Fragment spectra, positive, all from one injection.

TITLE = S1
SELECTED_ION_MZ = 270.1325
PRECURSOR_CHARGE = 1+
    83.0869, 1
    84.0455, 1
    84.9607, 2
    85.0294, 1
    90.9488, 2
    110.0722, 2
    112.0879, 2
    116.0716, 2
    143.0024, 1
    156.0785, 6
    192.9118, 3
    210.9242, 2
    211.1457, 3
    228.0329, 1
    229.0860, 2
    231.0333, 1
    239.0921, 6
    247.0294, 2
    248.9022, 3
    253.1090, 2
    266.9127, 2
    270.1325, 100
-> Tentative composition C13H20NO5+. A better scan would help confirm this. It comes off at 49 s.

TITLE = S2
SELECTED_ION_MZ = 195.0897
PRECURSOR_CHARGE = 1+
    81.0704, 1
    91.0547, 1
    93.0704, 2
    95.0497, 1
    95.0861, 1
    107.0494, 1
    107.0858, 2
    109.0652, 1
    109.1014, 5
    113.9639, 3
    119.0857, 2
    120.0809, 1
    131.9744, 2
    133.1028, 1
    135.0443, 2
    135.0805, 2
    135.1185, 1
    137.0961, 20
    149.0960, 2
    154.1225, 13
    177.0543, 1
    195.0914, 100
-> Low-mass fragments fit 135.0805 C9H11O+, 120.0809 C8H10N+, 119.0857 C9H11+, 93.0704 C7H9+, 91.0547 C7H7+. It comes off at 135 s.

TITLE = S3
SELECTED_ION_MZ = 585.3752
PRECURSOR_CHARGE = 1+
    81.0713, 4
    84.0813, 12 "C5H10N+"
    102.0917, 100 "C5H12NO+"
    103.0951, 5
    123.1170, 15 "C9H15+"
    128.1070, 5 "C7H14NO+"
    140.0699, 4 "C7H10NO2+"
    145.0500, 5 "C6H9O4+"
    151.0391, 5 "C8H7O3+"
    166.1609, 3
    181.0496, 16 "C9H9O4+"
    184.1723, 4
    202.1073, 37 "C9H16NO4+"
    203.1140, 4
    284.1904, 15
    285.1926, 3
    302.1968, 5 "C15H28NO5+"
    324.2233, 3
    385.2681, 10 "C20H37N2O5+"
    386.2800, 3
    402.2100, 5
    585.3747, 85 "C30H53N2O9+ precursor"
-> Tentative composition C30H53N2O9+. It comes off at 146 s.
Structure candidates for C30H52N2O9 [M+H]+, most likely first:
0.10 CC1(C)CC(OC(=O)CCC(=O)OC2CC(C)(C)N(CCOC(=O)CCC(=O)O)C(C)(C)C2)CC(C)(C)N1CCO (in silico)
0.90 not listed

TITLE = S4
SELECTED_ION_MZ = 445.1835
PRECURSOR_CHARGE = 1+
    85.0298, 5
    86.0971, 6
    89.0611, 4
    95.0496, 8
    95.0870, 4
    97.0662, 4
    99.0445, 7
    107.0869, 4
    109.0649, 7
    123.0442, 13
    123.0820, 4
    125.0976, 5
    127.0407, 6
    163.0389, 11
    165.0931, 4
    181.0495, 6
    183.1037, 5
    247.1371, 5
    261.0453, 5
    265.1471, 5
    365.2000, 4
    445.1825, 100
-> Low-mass fragments fit 123.0442 C7H7O2+, 109.0649 C7H9O+, 99.0445 C5H7O2+, 95.0496 C6H7O+, 86.0971 C5H12N+. Commonly read as 86.0971 (leucine or isoleucine immonium), though other structures fit. It comes off at 167 s.

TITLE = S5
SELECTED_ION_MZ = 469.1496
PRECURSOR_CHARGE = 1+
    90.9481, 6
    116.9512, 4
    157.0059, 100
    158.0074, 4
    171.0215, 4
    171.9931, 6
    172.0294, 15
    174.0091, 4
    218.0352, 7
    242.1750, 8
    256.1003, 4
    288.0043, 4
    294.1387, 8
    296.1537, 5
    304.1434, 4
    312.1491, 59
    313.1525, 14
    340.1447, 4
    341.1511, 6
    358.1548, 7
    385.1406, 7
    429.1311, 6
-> Likely iron adduct ion: FeC16H34N4O6Cl+. It comes off at 191 s.

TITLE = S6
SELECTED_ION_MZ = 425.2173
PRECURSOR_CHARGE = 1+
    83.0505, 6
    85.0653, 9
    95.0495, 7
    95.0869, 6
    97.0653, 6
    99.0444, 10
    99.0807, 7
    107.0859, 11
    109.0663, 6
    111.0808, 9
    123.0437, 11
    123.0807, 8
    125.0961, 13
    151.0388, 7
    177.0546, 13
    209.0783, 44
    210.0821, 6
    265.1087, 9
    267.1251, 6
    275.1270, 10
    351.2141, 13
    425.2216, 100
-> Low-mass fragments fit 125.0961 C8H13O+, 123.0807 C8H11O+, 111.0808 C7H11O+, 107.0859 C8H11+, 99.0807 C6H11O+, 99.0444 C5H7O2+, 97.0653 C6H9O+, 95.0495 C6H7O+, 85.0653 C5H9O+. It comes off at 213 s.

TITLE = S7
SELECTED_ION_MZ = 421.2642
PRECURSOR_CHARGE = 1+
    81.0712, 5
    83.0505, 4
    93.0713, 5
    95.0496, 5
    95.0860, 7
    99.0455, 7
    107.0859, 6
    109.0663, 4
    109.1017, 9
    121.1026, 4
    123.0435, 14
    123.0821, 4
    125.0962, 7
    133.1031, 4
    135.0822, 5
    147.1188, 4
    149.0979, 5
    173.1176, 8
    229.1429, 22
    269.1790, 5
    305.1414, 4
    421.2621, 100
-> Low-mass fragments fit 173.1176 C9H17O3+, 125.0962 C8H13O+, 109.1017 C8H13+, 107.0859 C8H11+, 95.0860 C7H11+, 95.0496 C6H7O+. It comes off at 219 s.

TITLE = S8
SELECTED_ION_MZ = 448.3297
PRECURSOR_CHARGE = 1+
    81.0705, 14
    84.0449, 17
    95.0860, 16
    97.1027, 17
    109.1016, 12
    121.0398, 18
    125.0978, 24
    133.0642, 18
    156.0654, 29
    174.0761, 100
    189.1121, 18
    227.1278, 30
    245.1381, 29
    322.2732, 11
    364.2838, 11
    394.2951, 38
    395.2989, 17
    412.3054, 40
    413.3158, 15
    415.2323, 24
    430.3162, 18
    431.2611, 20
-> Low-mass fragments fit 109.1016 C8H13+, 95.0860 C7H11+, 84.0449 C4H6NO+, 81.0705 C6H9+. Commonly read as 84.0449 (glutamate or glutamine fragment), though other structures fit. It comes off at 271 s.

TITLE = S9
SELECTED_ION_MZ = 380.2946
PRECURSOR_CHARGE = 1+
    81.0704, 5 "C6H9+"
    93.0712, 4
    95.0506, 3
    95.0859, 5 "C7H11+"
    99.0455, 3
    107.0858, 5 "C8H11+"
    109.0661, 4
    109.1015, 4 "C8H13+"
    119.0870, 3
    125.0978, 4
    133.1010, 5 "C10H13+"
    135.1184, 3
    147.1183, 3
    171.1402, 6
    214.1588, 53 "C15H20N+"
    215.1663, 67 "C15H21N+•"
    216.1702, 11
    275.2004, 7
    335.2242, 3
    362.2834, 17 "C26H36N+ (loss of H2O)"
    363.2891, 5
    380.2942, 100 "C26H38NO+ precursor"
-> Tentative composition C26H38NO+. It comes off at 273 s.

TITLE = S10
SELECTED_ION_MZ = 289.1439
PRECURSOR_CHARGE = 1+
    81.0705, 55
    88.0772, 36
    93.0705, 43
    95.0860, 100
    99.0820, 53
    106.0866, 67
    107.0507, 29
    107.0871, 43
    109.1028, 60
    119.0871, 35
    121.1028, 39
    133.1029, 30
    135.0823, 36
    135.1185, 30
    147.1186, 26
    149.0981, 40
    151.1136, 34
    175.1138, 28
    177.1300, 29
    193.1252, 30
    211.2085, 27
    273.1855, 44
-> Tentative composition C17H21O4+. Some main peaks are unassigned, so the spectrum may be mixed. It comes off at 299 s.

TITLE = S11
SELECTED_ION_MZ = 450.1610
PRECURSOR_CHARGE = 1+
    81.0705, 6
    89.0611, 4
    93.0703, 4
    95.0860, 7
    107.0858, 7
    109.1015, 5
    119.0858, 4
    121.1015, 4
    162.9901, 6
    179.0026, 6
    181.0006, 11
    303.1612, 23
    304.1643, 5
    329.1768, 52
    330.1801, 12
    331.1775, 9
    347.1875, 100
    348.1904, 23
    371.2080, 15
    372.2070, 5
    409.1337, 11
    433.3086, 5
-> Tentative composition C18H28NO12+. The call may need more than this one scan. Some main peaks are unassigned, so the spectrum may be mixed. It comes off at 316 s.

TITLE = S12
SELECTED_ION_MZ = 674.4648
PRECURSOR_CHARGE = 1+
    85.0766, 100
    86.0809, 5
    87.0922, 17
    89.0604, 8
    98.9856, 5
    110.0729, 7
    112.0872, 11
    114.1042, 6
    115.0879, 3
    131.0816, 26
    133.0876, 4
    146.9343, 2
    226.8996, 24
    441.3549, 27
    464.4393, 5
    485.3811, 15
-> Low-mass fragments fit 131.0816 C5H11N2O2+, 89.0604 C4H9O2+, 87.0922 C4H11N2+, 85.0766 C4H9N2+. It comes off at 396 s.

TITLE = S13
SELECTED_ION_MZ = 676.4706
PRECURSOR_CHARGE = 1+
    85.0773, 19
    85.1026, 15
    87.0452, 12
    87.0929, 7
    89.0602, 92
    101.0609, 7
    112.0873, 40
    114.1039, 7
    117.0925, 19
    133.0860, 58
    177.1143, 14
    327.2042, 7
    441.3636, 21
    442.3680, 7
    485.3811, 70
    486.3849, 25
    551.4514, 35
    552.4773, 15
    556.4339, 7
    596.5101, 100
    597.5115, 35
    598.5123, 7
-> Low-mass fragments fit 133.0860 C6H13O3+, 89.0602 C4H9O2+. Commonly read as 133.0860 (polyethylene glycol unit), 89.0602 (polyethylene glycol unit), though other structures fit. It comes off at 404 s.

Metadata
Listed for the study as a whole: Homo sapiens, environmental samples
MS platform: Orbitrap (Q-Exactive)
Study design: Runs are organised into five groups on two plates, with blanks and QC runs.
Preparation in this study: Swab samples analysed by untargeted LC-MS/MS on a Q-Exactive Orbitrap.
This injection: material: swab
